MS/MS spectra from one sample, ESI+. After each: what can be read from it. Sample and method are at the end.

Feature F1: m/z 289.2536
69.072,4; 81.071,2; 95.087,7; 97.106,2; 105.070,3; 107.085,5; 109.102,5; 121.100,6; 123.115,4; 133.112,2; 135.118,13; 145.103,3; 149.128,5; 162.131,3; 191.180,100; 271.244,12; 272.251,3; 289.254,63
Formula candidates: C20H33O+ (37% of fragment height). Under C20H33O+: fragments: 191.180 C14H23+, 107.085 C8H11+. Mass differences fit H2O to 271.244. It comes off at 2.1 min.

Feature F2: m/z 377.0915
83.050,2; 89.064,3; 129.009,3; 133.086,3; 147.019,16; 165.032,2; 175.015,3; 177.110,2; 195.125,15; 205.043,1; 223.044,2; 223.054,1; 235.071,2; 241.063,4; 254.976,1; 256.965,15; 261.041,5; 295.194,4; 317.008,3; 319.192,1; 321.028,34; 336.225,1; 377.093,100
Reads as iron adduct ion (FeC17H23NO5+). This scan alone may not settle the call. Estimated probability 0.73. It comes off at 2.1 min.

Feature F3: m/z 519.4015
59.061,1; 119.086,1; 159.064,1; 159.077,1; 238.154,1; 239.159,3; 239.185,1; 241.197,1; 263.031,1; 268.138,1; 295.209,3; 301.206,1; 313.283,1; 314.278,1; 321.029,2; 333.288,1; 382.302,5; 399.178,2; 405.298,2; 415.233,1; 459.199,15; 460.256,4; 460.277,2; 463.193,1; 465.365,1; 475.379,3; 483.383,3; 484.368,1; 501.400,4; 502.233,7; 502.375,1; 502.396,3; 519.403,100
Mass differences fit 2 H2O to 483.383. Low-mass fragments fit 119.086 C9H11+. It comes off at 2.3 min.

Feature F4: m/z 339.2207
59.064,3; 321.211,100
Formula candidates: C17H31N4OS+ (69% of fragment height). If right, neutral C17H30N4OS, [M+H]+. Mass differences fit H2O to 321.211. It comes off at 2.5 min.

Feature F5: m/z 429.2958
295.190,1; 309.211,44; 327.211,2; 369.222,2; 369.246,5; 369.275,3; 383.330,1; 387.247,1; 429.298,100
Best ion formula, uncertain: C22H46KO5+. This ion alone may not settle the call. It comes off at 2.6 min.

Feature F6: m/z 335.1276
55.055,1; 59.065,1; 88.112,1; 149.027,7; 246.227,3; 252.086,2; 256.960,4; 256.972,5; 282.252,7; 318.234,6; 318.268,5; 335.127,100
Low-mass fragments fit 88.112 C5H14N+, 55.055 C4H7+. It comes off at 2.8 min.

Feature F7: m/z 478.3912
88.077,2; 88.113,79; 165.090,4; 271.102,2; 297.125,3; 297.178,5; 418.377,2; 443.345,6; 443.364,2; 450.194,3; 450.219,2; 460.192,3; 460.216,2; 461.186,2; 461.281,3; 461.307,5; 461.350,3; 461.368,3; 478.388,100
Best ion formula, uncertain: C29H52NO4+. This scan alone may not settle the call. Estimated probability 0.69. It comes off at 2.9 min.
Peaks:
- 88.113 C5H14N+
- 478.388 C29H52NO4+ (precursor)

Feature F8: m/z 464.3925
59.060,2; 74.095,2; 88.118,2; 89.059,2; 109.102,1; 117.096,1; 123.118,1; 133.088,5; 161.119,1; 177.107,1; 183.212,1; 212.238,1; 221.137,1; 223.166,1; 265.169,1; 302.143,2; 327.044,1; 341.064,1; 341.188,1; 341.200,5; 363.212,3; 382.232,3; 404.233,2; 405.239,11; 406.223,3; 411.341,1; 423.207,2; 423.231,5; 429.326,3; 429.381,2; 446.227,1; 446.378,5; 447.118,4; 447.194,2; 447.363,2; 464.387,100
Low-mass fragments fit 89.059 C4H9O2+, 59.060 C2H7N2+. It comes off at 3.1 min.

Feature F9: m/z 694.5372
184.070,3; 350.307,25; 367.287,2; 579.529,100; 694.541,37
Best ion formula, uncertain: C37H77NO8P+. It comes off at 3.2 min.

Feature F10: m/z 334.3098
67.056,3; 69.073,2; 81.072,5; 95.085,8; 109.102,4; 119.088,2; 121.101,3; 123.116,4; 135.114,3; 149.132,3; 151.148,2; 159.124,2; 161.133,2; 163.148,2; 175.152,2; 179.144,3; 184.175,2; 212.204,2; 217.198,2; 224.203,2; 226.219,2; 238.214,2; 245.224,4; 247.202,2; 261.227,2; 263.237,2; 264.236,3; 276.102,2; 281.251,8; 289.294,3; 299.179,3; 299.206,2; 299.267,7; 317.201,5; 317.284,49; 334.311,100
Best ion formula, uncertain: C22H40NO+. This spectrum alone may not be enough to confirm it. Estimated probability 0.69. It comes off at 3.2 min.
Peaks:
- 95.085 C7H11+
- 109.102 C8H13+
- 121.101 C9H13+
- 123.116 C9H15+
- 149.132 C11H17+
- 151.148 C11H19+
- 263.237 C18H31O+ loss of C4H9N
- 317.284 C22H37O+ loss of NH3
- 334.311 C22H40NO+ (precursor)

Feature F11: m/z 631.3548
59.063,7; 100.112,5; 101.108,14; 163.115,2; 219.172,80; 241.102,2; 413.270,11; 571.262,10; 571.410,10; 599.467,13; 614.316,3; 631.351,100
Low-mass fragments fit 101.108 C5H13N2+, 100.112 C6H14N+. It comes off at 3.5 min.

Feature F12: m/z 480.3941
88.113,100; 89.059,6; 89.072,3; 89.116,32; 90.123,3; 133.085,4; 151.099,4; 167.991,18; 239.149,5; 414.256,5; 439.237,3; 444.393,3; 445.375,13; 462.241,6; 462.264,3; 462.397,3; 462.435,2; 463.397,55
Low-mass fragments fit 89.059 C4H9O2+, 88.113 C5H14N+. It comes off at 3.5 min.

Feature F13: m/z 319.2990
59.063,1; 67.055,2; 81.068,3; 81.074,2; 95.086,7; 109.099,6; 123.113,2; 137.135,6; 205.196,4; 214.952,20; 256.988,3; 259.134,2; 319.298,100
Best ion formula, uncertain: C22H39O+. This ion alone may not settle the call. It comes off at 3.8 min.

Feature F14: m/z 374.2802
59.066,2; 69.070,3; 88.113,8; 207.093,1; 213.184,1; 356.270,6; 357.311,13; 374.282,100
Mass differences fit H2O to 356.270. Low-mass fragments fit 88.113 C5H14N+, 69.070 C5H9+. It comes off at 3.8 min.

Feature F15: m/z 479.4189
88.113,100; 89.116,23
Formula candidates: C29H55N2O3+ (54% of fragment height). Low-mass fragments fit 88.113 C5H14N+. It comes off at 4.0 min.

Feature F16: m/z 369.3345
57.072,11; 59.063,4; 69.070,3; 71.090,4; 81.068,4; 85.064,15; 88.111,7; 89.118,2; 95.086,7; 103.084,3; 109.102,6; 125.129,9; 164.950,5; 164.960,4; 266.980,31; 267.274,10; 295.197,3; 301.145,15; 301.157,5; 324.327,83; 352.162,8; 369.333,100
Low-mass fragments fit 109.102 C8H13+, 95.086 C7H11+, 88.111 C5H14N+. It comes off at 4.0 min.

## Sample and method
Sample origin: Homo sapiens
Study design: Plasma from patients in an intensive weight management clinic was profiled by untargeted metabolomics. Patients differed in glycemic status (normoglycemic, pre-diabetic, diabetic) and in the presence of neuropathy. The design supports comparing these groups.
Sample metadata: method: reversed-phase LC-MS QTOF positive mode; clinical group: Normoglycemic; neuropathy: no neuropathy; material: plasma
Dataset: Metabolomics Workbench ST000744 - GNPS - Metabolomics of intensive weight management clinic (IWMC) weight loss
Keywords: Metabolomics Workbench, ST000744, MS analysis
